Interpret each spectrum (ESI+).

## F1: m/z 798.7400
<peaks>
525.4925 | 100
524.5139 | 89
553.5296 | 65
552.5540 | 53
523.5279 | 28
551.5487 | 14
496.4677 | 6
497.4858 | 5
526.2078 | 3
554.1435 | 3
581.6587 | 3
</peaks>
Ion formula probably C49H98NO6+. The selected precursor is its M+2 isotope peak. Eluted at 68.1 min.

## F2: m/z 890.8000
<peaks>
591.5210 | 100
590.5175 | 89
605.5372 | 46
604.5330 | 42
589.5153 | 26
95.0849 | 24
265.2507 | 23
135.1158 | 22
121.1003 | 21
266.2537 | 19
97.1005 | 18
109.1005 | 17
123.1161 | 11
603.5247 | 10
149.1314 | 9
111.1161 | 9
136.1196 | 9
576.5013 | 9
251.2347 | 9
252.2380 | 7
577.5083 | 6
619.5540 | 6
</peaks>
Ion formula probably C56H106NO6+. The selected precursor is its M+2 isotope peak. Eluted at 68.2 min.

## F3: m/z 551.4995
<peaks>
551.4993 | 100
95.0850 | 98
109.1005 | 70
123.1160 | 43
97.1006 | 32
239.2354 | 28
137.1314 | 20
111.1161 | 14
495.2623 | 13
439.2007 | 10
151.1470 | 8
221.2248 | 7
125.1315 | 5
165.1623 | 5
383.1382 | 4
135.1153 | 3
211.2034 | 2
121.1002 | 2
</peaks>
The ion is C35H67O4+. Eluted at 68.2 min.
Peak assignments: 95.0850 = C7H11+; 97.1006 = C7H13+; 109.1005 = C8H13+; 111.1161 = C8H15+; 123.1160 = C9H15+; 125.1315 = C9H17+; 137.1314 = C10H17+; 151.1470 = C11H19+; 165.1623 = C12H21+; 221.2248 = C16H29+; 239.2354 = C16H31O+; 551.4993 = precursor

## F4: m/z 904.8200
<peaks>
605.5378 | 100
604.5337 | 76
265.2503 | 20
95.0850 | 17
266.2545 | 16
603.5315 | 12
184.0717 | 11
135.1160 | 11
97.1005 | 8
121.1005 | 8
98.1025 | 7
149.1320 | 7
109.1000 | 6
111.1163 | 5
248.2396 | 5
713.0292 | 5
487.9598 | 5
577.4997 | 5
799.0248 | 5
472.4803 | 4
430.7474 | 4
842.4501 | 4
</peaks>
The ion is C57H108NO6+. The selected precursor is its M+2 isotope peak. Eluted at 68.6 min.

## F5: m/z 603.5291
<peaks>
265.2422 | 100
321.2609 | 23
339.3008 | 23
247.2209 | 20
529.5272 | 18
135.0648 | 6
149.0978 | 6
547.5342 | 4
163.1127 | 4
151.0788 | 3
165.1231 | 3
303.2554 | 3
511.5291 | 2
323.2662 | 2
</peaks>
The ion is C39H71O4+. A better scan would help confirm this. Some main peaks are unassigned, so the spectrum may be mixed. Eluted at 68.7 min.

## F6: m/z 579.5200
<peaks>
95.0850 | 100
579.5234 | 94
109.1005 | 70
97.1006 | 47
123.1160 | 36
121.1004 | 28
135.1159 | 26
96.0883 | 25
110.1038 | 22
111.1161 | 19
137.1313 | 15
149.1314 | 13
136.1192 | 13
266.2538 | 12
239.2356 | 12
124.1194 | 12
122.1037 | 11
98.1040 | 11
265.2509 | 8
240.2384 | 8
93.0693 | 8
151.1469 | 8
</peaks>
Small ions: 151.1469 C11H19+, 149.1314 C11H17+, 137.1313 C10H17+, 135.1159 C10H15+, 123.1160 C9H15+, 121.1004 C9H13+, 111.1161 C8H15+, 109.1005 C8H13+, 97.1006 C7H13+, 95.0850 C7H11+, 93.0693 C7H9+. Formula candidates: C39H67N2O+ (score 0.12, explains 68%). Eluted at 69.1 min.

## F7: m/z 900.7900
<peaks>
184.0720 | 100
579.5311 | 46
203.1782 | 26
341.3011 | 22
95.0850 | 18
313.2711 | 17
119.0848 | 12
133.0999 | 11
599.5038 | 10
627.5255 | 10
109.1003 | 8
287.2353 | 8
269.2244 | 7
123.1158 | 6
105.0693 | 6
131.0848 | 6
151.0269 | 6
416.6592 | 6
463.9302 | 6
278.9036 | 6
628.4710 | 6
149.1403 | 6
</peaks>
Small ions: 133.0999 C10H13+, 131.0848 C10H11+, 123.1158 C9H15+, 119.0848 C9H11+, 109.1003 C8H13+, 105.0693 C8H9+, 95.0850 C7H11+. Eluted at 69.1 min.

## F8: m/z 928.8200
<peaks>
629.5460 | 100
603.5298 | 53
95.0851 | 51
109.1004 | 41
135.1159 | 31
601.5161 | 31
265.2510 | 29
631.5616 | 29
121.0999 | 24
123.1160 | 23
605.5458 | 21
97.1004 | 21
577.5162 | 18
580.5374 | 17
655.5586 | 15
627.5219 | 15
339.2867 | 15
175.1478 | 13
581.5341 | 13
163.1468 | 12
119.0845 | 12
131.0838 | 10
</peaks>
Small ions: 163.1468 C12H19+, 135.1159 C10H15+, 123.1160 C9H15+, 121.0999 C9H13+, 119.0845 C9H11+, 109.1004 C8H13+, 97.1004 C7H13+, 95.0851 C7H11+. Eluted at 69.2 min.

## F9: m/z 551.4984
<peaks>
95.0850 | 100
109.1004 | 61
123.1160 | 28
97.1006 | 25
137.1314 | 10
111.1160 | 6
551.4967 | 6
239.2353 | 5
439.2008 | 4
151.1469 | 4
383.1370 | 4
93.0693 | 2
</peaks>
The ion is C35H67O4+. Eluted at 69.2 min.
Peak assignments: 95.0850 = C7H11+; 97.1006 = C7H13+; 109.1004 = C8H13+; 111.1160 = C8H15+; 123.1160 = C9H15+; 137.1314 = C10H17+; 239.2353 = C16H31O+; 551.4967 = precursor

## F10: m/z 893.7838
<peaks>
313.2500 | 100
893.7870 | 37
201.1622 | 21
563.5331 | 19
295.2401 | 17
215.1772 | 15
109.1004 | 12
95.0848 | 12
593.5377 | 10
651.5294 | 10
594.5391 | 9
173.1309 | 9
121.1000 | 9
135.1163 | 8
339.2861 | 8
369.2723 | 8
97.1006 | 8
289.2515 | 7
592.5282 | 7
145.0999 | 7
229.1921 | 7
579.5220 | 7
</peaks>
Small ions: 173.1309 C13H17+, 145.0999 C11H13+, 135.1163 C10H15+, 121.1000 C9H13+, 109.1004 C8H13+, 97.1006 C7H13+, 95.0848 C7H11+. Eluted at 69.6 min.

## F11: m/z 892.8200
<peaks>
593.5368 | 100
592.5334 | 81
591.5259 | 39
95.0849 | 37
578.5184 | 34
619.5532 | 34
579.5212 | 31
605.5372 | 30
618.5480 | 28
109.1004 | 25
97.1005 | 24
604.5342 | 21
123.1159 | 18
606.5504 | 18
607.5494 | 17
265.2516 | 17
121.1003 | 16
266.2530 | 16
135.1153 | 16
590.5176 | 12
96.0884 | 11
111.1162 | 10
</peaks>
Small ions: 135.1153 C10H15+, 123.1159 C9H15+, 121.1003 C9H13+, 111.1162 C8H15+, 109.1004 C8H13+, 97.1005 C7H13+, 95.0849 C7H11+. Eluted at 69.6 min.

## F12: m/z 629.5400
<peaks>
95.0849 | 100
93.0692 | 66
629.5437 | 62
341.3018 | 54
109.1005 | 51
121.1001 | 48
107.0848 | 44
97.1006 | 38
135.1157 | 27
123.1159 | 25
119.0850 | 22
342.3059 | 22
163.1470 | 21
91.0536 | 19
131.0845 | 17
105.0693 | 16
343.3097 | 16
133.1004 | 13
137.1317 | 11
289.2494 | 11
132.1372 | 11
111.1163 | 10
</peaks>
Small ions: 163.1470 C12H19+, 137.1317 C10H17+, 135.1157 C10H15+, 133.1004 C10H13+, 132.1372 C7H18NO+, 131.0845 C10H11+, 123.1159 C9H15+, 121.1001 C9H13+, 119.0850 C9H11+, 111.1163 C8H15+, 109.1005 C8H13+, 107.0848 C8H11+, 105.0693 C8H9+, 97.1006 C7H13+, 95.0849 C7H11+, 93.0692 C7H9+, 91.0536 C7H7+. Possible markers: 91.0536 (benzyl or tropylium). Formula candidates: C36H73N2O6+ (score 0.28, explains 93%). Eluted at 79.3 min.

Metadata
Species: Homo sapiens
Mass spectrometer: LTQ Orbitrap Velos
Preparation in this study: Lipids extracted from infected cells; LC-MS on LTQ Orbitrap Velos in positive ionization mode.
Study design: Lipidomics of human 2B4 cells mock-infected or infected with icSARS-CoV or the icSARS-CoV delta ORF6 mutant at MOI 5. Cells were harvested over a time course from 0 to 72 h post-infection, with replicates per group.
Material: cells
Time: 12 h post-infection
Treatment: icSARS-CoV infection
Method: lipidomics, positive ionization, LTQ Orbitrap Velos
Strain: 2B4
Dose: MOI 5
Title: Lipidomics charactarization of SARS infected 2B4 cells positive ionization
Keywords: proteomics
Accession: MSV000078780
